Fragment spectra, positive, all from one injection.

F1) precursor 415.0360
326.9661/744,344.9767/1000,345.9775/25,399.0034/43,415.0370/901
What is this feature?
Reads as inorganic or metal-containing ion. Observed at 18.9 min.

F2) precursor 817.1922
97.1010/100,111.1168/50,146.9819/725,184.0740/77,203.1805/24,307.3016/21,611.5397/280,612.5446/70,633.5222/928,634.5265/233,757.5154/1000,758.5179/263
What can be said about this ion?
Fragments with one fitting formula: 111.1168 C8H15+, 97.1010 C7H13+. Observed at 20.1 min.

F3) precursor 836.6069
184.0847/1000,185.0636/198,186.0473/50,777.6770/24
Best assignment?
Tentative composition C48H85NO8P+. What was isolated is the M+2 isotope of that ion. Observed at 20.3 min.

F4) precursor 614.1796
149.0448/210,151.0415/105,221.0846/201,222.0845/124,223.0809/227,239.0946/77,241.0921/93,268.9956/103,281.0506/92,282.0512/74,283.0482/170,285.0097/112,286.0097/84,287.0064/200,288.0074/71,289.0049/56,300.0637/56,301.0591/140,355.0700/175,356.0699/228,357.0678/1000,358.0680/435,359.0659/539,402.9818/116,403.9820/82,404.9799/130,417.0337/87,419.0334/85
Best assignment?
Tentative formulas, best first: C29H32N3O10S+, score 0.10. Observed at 20.6 min.

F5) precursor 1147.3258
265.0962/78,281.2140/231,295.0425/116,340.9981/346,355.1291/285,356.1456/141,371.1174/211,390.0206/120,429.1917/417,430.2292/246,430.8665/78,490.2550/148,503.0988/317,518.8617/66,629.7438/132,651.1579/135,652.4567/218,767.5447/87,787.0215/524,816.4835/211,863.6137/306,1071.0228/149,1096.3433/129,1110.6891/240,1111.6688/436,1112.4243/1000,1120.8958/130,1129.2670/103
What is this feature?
Tentative composition C54H60NaO26+. Observed at 21.5 min.

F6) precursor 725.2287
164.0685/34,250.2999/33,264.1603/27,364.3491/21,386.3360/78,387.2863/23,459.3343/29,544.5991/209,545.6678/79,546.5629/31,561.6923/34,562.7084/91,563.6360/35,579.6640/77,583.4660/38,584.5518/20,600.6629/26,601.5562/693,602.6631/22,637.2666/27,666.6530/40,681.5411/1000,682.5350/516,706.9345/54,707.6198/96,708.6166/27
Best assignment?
Tentative composition C33H41O18+. Some main peaks are unassigned, so the spectrum may be mixed. Observed at 22.0 min.

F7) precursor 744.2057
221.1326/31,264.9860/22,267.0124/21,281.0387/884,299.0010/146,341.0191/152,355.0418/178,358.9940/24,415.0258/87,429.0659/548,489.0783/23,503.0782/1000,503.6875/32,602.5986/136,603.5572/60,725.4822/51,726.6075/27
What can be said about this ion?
Reads as siloxane background ion. This scan alone may not settle the call. Observed at 22.5 min.

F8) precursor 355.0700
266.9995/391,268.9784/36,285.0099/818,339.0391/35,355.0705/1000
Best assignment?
Reads as siloxane background ion. Observed at 23.6 min.

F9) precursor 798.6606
499.4755/21,501.4691/273,525.4702/348,527.4622/40,575.5771/1000 "C39H75O2+",576.1966/29,781.7853/48
Identity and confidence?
Tentative composition C50H88NO6+. Observed at 25.6 min.

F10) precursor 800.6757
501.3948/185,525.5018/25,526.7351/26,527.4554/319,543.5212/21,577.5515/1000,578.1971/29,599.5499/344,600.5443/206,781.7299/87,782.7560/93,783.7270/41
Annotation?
Tentative composition C50H90NO6+. This scan alone may not settle the call. Observed at 26.3 min.

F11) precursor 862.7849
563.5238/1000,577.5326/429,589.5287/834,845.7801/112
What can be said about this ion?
Tentative composition C54H104NO6+. Observed at 28.5 min.

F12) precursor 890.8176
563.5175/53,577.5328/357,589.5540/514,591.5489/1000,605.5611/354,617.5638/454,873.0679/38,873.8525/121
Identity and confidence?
Tentative composition C56H108NO6+. Observed at 29.3 min.

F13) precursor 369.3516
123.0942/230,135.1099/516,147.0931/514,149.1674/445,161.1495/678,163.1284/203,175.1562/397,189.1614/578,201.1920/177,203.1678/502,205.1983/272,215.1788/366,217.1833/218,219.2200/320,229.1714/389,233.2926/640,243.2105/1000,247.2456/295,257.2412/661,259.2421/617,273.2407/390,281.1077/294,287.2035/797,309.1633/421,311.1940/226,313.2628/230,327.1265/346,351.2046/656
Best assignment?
Tentative composition C27H45+. Observed at 31.0 min.

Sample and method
Species: Homo sapiens
Instrument: LTQ Velos ETD
Material: blood plasma
Clinical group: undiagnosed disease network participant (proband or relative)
Method: LC-MS/MS lipidomics positive mode
Project: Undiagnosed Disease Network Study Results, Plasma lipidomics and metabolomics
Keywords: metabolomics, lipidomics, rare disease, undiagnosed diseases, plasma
